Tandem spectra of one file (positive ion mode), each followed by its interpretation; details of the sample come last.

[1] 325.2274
strong (>30%): 86.0959 [C5H12N+] 91.0542 [C7H7+ benzyl/tropylium] 98.9840 233.1631
medium (5-30%): 64.9787 71.0763 84.0808 [C5H10N+] 86.1176 251.0426 325.2261 [C21H29N2O+ (precursor)]
-> [M]+ of C21H29N2O, probably Denatonium, CC[N+](CC)(CC(=O)Nc1c(C)cccc1C)Cc1ccccc1. This scan alone may not settle the call. Retention 775 s.
Candidates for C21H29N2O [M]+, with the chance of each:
Denatonium, CC[N+](CC)(CC(=O)Nc1c(C)cccc1C)Cc1ccccc1 (0.78)
other (0.22)

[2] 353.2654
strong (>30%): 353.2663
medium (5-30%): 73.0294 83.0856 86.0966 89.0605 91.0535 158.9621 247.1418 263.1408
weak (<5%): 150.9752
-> Small ions: 91.0535 C7H7+, 86.0966 C5H12N+, 83.0856 C6H11+. No confident formula. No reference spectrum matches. Retention 738 s.

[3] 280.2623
strong (>30%): 55.0541 [C4H7+] 57.0705 [C4H9+] 69.0688 [C5H9+] 81.0697 [C6H9+] 83.0845 [C6H11+] 95.0852 [C7H11+] 97.1007 [C7H13+] 109.1004 [C8H13+] 123.1160 [C9H15+]
medium (5-30%): 67.0547 [C5H7+]
-> A weak lead: FA 18:2 amide, C18H33NO, [M+H]+. Retention 627 s.

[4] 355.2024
strong (>30%): 86.0962 [C5H12N+] 91.0533 [C7H7+]
medium (5-30%): 84.0779 87.0986 90.9764 111.0445 [C6H7O2+] 125.0984 140.1486 247.1446 [C14H19N2O2+] 355.1988 [C21H27N2O3+ (precursor)]
-> Ion formula C21H27N2O3+; adduct and structure open. This scan alone may not settle the call. Retention 666 s.

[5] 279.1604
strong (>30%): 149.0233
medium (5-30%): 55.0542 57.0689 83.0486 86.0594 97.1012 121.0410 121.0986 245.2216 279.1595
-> Small ions: 97.1012 C7H13+, 55.0542 C4H7+. No confident formula. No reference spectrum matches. Retention 760 s.

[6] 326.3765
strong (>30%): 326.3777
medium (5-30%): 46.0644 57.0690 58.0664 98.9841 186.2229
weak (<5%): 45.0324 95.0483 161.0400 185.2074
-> Ion formula probably C22H48N+. Retention 391 s.

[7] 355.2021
strong (>30%): 86.0966 [C5H12N+]
medium (5-30%): 80.9477 84.0810 [C5H10N+] 90.9758 91.0548 [C7H7+] 160.0740 195.0994 200.9802 248.1455 263.1395 [C14H19N2O3+ (C7H8 lost)]
-> Ion formula probably C21H27N2O3+. This scan alone may not settle the call. Retention 395 s.

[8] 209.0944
strong (>30%): 72.0446 [C3H6NO+]
medium (5-30%): 78.9837 [CH3O2S+] 96.9975 [C4H3NS+•] 103.0423 [C7H5N+•] 120.0474 [C4H10NOS+ (C3H7NO2 lost)] 138.0558 146.0615 164.0737 [C6H14NO2S+ (CH3NO lost)] 192.0671 209.0949 [C7H17N2O3S+ (precursor)]
-> Ion formula probably C7H17N2O3S+. The call may need more than this one scan. Retention 659 s.

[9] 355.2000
strong (>30%): 86.0969 [C5H12N+] 91.0531 [C7H7+]
medium (5-30%): 45.0335 [C2H5O+] 80.9473 87.0989 103.0745 [C5H11O2+] 150.9778 165.1302 189.9734 288.8349
-> Ion formula probably C21H27N2O3+. Retention 608 s.

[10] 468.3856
strong (>30%): 59.0604 89.0604 133.0851 177.1107
medium (5-30%): 71.0848 [C5H11+] 85.1010 [C6H13+] 134.0919 149.9543 169.1968 221.1383
-> Ion formula probably C24H54NO7+. The call may need more than this one scan. Retention 418 s.

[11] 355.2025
strong (>30%): 86.0956 [C5H12N+] 91.0536 [C7H7+] 355.2002 [C21H27N2O3+ (precursor)]
medium (5-30%): 90.9760 92.0559 106.0873 178.0877 215.2584 247.1442 [C14H19N2O2+] 263.1360
-> Ion formula probably C21H27N2O3+. This scan alone may not settle the call. Retention 518 s.

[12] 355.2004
strong (>30%): 86.0965 [C5H12N+]
medium (5-30%): 91.0563 133.0915 139.1127 178.0844 193.9529 201.0157 220.9327 263.1334 288.9236
-> Ion formula probably C21H27N2O3+. Retention 708 s.

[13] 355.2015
strong (>30%): 86.0960 [C5H12N+] 91.0538 [C7H7+]
medium (5-30%): 72.0846 90.9760 93.0640 186.9172 247.1409 309.0582 338.1618 355.2014 [C21H27N2O3+ (precursor)]
-> Ion formula probably C21H27N2O3+. This scan alone may not settle the call. Retention 479 s.

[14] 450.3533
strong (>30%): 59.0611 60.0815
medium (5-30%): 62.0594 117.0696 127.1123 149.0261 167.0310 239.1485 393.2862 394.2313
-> Small ions: 117.0696 C9H9+, 62.0594 C2H8NO+. No confident formula. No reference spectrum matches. Retention 850 s.

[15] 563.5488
strong (>30%): 282.2786 [C18H36NO+]
medium (5-30%): 69.0719 81.0718 83.0855 [C6H11+] 95.0842 97.1021 123.1165 [C9H15+] 247.2449 265.2527 [C18H33O+] 283.2809
-> Ion formula probably C36H71N2O2+. Retention 750 s.

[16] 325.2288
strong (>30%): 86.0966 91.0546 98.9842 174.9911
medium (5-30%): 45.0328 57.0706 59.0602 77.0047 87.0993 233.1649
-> Small ions: 91.0546 C7H7+, 86.0966 C5H12N+, 59.0602 C2H7N2+, 45.0328 C2H5O+. No confident formula. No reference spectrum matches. Retention 420 s.

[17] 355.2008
strong (>30%): 86.0962 [C5H12N+] 91.0544 [C7H7+]
medium (5-30%): 61.0772 81.0700 [C6H9+] 82.9457 87.0989 121.1035 156.9443 160.0724 355.2030 [C21H27N2O3+ (precursor)]
-> Ion formula probably C21H27N2O3+. This scan alone may not settle the call. Retention 548 s.

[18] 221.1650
strong (>30%): 91.0547 [C7H7+]
medium (5-30%): 78.9886 92.0554 100.0443 123.0493 123.1173 [C9H15+ (C4H6N2O lost)] 129.1019 [C6H13N2O+ (C7H8 lost)] 130.0859 153.0568 164.0766
-> Ion formula probably C13H21N2O+. The call may need more than this one scan. Retention 794 s.

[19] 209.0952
strong (>30%): 72.0440 [C3H6NO+]
medium (5-30%): 56.0497 [C3H6N+] 71.0579 77.0419 [C3H9S+] 78.9832 96.9954 [CH5O3S+] 120.0493 148.0417 [C5H10NO2S+ (C2H7NO lost)] 150.0250 209.0948 [C7H17N2O3S+ (precursor)]
-> Ion formula probably C7H17N2O3S+. The call may need more than this one scan. Retention 498 s.

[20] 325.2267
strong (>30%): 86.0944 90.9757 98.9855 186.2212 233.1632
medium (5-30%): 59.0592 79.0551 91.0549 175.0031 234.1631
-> Ion formula C21H29N2O+; adduct and structure open. Much of the strong signal is not assigned to this ion. Retention 386 s.

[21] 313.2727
strong (>30%): 57.0339 [C3H5O+] 57.0697 [C4H9+] 71.0849 [C5H11+] 85.1012 [C6H13+]
medium (5-30%): 55.0535 [C4H7+] 69.0686 95.0841 97.1020 257.2458 313.2733 [C19H37O3+ (precursor)]
-> A weak lead: MG 16:0, C19H38O4, [M+H-H2O]+. Retention 741 s.

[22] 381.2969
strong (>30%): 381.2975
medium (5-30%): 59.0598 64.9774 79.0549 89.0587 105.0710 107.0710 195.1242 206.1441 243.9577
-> Ion formula C21H42NaO4+; adduct and structure open. This ion alone may not settle the call. Retention 811 s.

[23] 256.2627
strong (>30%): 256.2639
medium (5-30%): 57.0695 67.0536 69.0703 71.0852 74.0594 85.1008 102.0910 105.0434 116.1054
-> C16H34NO+; most likely C16H33NO as [M+H]+. No structure assigned. Retention 707 s.

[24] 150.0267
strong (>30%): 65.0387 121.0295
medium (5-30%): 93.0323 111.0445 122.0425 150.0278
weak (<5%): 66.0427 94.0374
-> No confident formula. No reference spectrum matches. Retention 847 s.

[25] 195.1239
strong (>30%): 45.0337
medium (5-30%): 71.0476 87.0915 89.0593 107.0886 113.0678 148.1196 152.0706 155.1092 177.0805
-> Small ions: 152.0706 C8H10NO2+, 89.0593 C4H9O2+, 87.0915 C4H11N2+, 45.0337 C2H5O+. No confident formula. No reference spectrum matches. Retention 830 s.

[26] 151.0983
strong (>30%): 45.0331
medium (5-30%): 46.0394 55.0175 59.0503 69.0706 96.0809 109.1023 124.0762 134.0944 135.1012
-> Small ions: 96.0809 C6H10N+. No confident formula. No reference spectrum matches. Retention 565 s.

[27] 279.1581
strong (>30%): 149.0237 [C8H5O3+]
medium (5-30%): 57.0698 [C4H9+] 93.0317 121.0290 [C7H5O2+] 150.0326 167.0329 [C8H7O4+] 201.0493
weak (<5%): 69.0737 120.9106 149.0457
-> C16H23O4+; most likely C16H22O4 as [M+H]+. No structure assigned. Class: Benzene and substituted derivatives. Retention 399 s.
Candidates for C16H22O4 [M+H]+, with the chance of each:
Diisobutyl phthalate, CC(C)COC(=O)c1ccccc1C(=O)OCC(C)C (0.13)
Dibutyl phthalate, CCCCOC(=O)c1ccccc1C(=O)OCCCC (0.09)
Octyl hydrogen phthalate, CCCCCCCCOC(=O)c1ccccc1C(=O)O (0.04)
other (0.74)

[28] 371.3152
strong (>30%): 101.0593 [C5H9O2+] 129.0546 [C6H9O3+] 147.0650 [C6H11O4+]
medium (5-30%): 55.0542 [C4H7+] 57.0707 [C4H9+ (*CCCC)] 71.0861 [C5H11+] 83.0488 [C5H7O+] 101.0733 111.0441 [C6H7O2+] 130.0568
-> [M+H]+ of C22H42O4, probably Di(2-ethylhexyl) adipate, CCCCC(CC)COC(=O)CCCCC(=O)OCC(CC)CCCC. Class: Fatty Acyls. Retention 859 s.
Candidates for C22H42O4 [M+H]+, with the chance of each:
Di(2-ethylhexyl) adipate, CCCCC(CC)COC(=O)CCCCC(=O)OCC(CC)CCCC (0.86)
other (0.14)

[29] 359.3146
strong (>30%): 57.0708 71.0853 [C5H11+] 85.1014 [C6H13+] 341.3047 [C21H41O3+ (H2O lost)]
medium (5-30%): 81.0699 [C6H9+] 83.0850 [C6H11+] 95.0848 [C7H11+] 97.0997 109.0998 123.1180
-> Probably MG 18:0, C21H42O4, as [M+H]+. Retention 818 s.

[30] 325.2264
strong (>30%): 86.0962 [C5H12N+] 91.0542 [C7H7+ benzyl/tropylium] 233.1659
medium (5-30%): 71.0502 84.0808 [C5H10N+] 95.0872 98.9840 99.0103 111.1184 234.1696
-> [M]+ of C21H29N2O, probably Denatonium, CC[N+](CC)(CC(=O)Nc1c(C)cccc1C)Cc1ccccc1. Retention 852 s.
Candidates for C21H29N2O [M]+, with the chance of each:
Denatonium, CC[N+](CC)(CC(=O)Nc1c(C)cccc1C)Cc1ccccc1 (0.85)
other (0.15)

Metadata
Organism: Nepenthes x ventrata
MS platform: Bruker Daltonics maXis series
Treatment: fed Drosophila melanogaster
Material: pitcher tissue
Extract: non-polar (MTBE)
Time: 72 h
Method: diluted 1:10 injection, positive mode
Project: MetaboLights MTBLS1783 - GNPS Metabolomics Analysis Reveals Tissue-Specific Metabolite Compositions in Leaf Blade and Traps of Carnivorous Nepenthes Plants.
